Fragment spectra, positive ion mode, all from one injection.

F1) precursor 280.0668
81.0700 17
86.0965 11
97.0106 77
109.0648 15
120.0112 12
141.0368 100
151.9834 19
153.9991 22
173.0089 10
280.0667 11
Formula candidates: C10H18NO4S2+ (score 0.90, explains 100%). If right, neutral C10H17NO4S2, [M+H]+. Under C10H18NO4S2+: assigned ions: 173.0089 C7H9OS2+, 153.9991 C3H8NO2S2+, 151.9834 C3H6NO2S2+, 141.0368 C7H9OS+, 120.0112 C3H6NO2S+, 109.0648 C7H9O+, 97.0106 C5H5S+, 86.0965 C5H12N+, 81.0700 C6H9+. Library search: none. RT 1.8 min.

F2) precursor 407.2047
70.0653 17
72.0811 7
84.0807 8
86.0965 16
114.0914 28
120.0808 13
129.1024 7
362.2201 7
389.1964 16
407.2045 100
Fragments with one fitting formula: 129.1024 C6H13N2O+, 120.0808 C8H10N+, 114.0914 C6H12NO+, 86.0965 C5H12N+, 84.0807 C5H10N+, 72.0811 C4H10N+, 70.0653 C4H8N+. Formula candidates: C21H28N4NaO3+ (score 0.11, explains 94%). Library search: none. RT 2.2 min.

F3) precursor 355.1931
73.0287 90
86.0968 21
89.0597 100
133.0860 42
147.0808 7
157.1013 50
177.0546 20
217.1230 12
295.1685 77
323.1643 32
Fragments with one fitting formula: 157.1013 C12H13+, 133.0860 C6H13O3+, 89.0597 C4H9O2+, 86.0968 C5H12N+, 73.0287 C3H5O2+. No formula scored well. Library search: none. RT 2.4 min.

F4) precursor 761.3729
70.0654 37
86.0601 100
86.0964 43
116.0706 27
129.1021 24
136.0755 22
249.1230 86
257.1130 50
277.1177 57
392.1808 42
Fragments with one fitting formula: 116.0706 C5H10NO2+, 86.0964 C5H12N+, 86.0601 C4H8NO+, 70.0654 C4H8N+. No formula scored well. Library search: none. RT 2.1 min.

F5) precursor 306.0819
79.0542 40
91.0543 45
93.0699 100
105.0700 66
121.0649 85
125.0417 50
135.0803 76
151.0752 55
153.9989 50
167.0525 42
Formula candidates: C12H20NO4S2+ (score 0.78, explains 97%). If right, neutral C12H19NO4S2, [M+H]+. Under C12H20NO4S2+: main product ions: 167.0525 C9H11OS+, 153.9989 C3H8NO2S2+, 151.0752 C9H11O2+, 135.0803 C9H11O+, 125.0417 C7H9S+, 121.0649 C8H9O+, 105.0700 C8H9+, 93.0699 C7H9+, 91.0543 C7H7+, 79.0542 C6H7+. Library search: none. RT 2.2 min.

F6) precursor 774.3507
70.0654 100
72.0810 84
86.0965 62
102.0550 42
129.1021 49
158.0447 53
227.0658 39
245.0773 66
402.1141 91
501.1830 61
Fragments with one fitting formula: 102.0550 C4H8NO2+, 86.0965 C5H12N+, 72.0810 C4H10N+, 70.0654 C4H8N+. No formula scored well. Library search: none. RT 2.2 min.

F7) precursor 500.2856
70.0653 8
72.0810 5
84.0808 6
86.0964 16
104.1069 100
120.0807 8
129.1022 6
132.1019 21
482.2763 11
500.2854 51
Likely formula C26H37N5O5 ([M+H]+, ion C26H38N5O5+). A better scan would help confirm this. (p = 0.77). RT 2.3 min.
Chance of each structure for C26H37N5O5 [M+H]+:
CC(C)C(N)C(=O)NC(C(=O)NC(Cc1c[nH]c2ccccc12)C(=O)N1CCCC1C(=O)O)C(C)C (in silico), p=0.11
not listed, p=0.89
Annotated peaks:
m/z 500.2854 C26H38N5O5+ precursor
m/z 482.2763 C26H36N5O4+ (H2O lost)
m/z 132.1019 C6H14NO2+
m/z 129.1022 C6H13N2O+
m/z 120.0807 C8H10N+
m/z 104.1069 C5H14NO+
m/z 86.0964 C5H12N+
m/z 84.0808 C5H10N+
m/z 72.0810 C4H10N+
m/z 70.0653 C4H8N+

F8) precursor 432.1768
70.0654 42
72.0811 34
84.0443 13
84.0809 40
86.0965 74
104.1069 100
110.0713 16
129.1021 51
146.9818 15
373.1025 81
Precursor loses C3H9N to 373.1025. Fragments with one fitting formula: 110.0713 C5H8N3+, 104.1069 C5H14NO+, 86.0965 C5H12N+, 84.0809 C5H10N+, 84.0443 C4H6NO+, 72.0811 C4H10N+, 70.0654 C4H8N+. Formula candidates: C21H26N3O7+ (score 0.20, explains 96%). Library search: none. RT 1.7 min.

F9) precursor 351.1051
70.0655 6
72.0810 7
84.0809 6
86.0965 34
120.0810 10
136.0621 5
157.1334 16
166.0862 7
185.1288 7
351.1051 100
Fragments with one fitting formula: 157.1334 C8H17N2O+, 120.0810 C8H10N+, 86.0965 C5H12N+, 84.0809 C5H10N+, 72.0810 C4H10N+, 70.0655 C4H8N+. No formula scored well. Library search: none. RT 2.1 min.

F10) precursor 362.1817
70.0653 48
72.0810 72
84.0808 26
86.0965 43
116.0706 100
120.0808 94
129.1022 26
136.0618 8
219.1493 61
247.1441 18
Best ion formula, uncertain: C17H24N5O4+. Another ion of the same compound would help confirm this. (p = 0.73). RT 2.0 min.
Annotated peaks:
m/z 247.1441 C14H19N2O2+
m/z 219.1493 C13H19N2O+
m/z 136.0618 C5H6N5+
m/z 129.1022 C6H13N2O+
m/z 120.0808 C8H10N+
m/z 116.0706 C5H10NO2+
m/z 86.0965 C5H12N+
m/z 84.0808 C5H10N+
m/z 72.0810 C4H10N+
m/z 70.0653 C4H8N+

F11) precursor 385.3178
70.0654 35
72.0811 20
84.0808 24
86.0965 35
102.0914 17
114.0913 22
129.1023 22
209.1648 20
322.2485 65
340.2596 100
Precursor loses C2H7N to 340.2596. Fragments with one fitting formula: 129.1023 C6H13N2O+, 114.0913 C6H12NO+, 102.0914 C5H12NO+, 86.0965 C5H12N+, 84.0808 C5H10N+, 72.0811 C4H10N+, 70.0654 C4H8N+. Formula candidates: C20H41N4O3+ (score 0.10, explains 96%). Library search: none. RT 1.8 min.

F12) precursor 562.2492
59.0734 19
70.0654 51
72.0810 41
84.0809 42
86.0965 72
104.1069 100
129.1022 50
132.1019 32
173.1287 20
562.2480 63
Fragments with one fitting formula: 173.1287 C8H17N2O2+, 132.1019 C6H14NO2+, 129.1022 C6H13N2O+, 104.1069 C5H14NO+, 86.0965 C5H12N+, 84.0809 C5H10N+, 72.0810 C4H10N+, 70.0654 C4H8N+. No formula scored well. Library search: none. RT 1.9 min.

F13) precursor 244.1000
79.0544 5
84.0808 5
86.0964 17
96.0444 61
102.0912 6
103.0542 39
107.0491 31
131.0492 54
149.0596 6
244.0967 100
Formula candidates: C11H18NO3S+ (score 0.72, explains 88%). If right, neutral C11H17NO3S, [M+H]+. Under C11H18NO3S+: peaks explained: 149.0596 C9H9O2+, 131.0492 C9H7O+, 107.0491 C7H7O+, 103.0542 C8H7+, 102.0912 C5H12NO+, 96.0444 C5H6NO+, 86.0964 C5H12N+, 84.0808 C5H10N+, 79.0544 C6H7+. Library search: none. RT 1.7 min.

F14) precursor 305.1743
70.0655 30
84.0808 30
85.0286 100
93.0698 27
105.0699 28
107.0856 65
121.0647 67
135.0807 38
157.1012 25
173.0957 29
Fragments with one fitting formula: 157.1012 C12H13+, 135.0807 C9H11O+, 107.0856 C8H11+, 105.0699 C8H9+, 93.0698 C7H9+, 85.0286 C4H5O2+, 84.0808 C5H10N+, 70.0655 C4H8N+. No formula scored well. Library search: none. RT 2.2 min.

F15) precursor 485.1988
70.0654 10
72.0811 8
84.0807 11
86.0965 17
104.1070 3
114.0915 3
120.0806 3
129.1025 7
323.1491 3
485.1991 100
Fragments with one fitting formula: 129.1025 C6H13N2O+, 120.0806 C8H10N+, 114.0915 C6H12NO+, 104.1070 C5H14NO+, 86.0965 C5H12N+, 84.0807 C5H10N+, 72.0811 C4H10N+, 70.0654 C4H8N+. Formula candidates: C18H33N2O13+ (score 0.17, explains 74%). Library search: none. RT 2.4 min.

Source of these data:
Source given for the study: environmental samples
MS platform: Q Exactive
Preparation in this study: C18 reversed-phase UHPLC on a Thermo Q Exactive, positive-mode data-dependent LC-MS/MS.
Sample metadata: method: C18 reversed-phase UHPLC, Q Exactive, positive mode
Dataset: EMP 500 Metabolomics
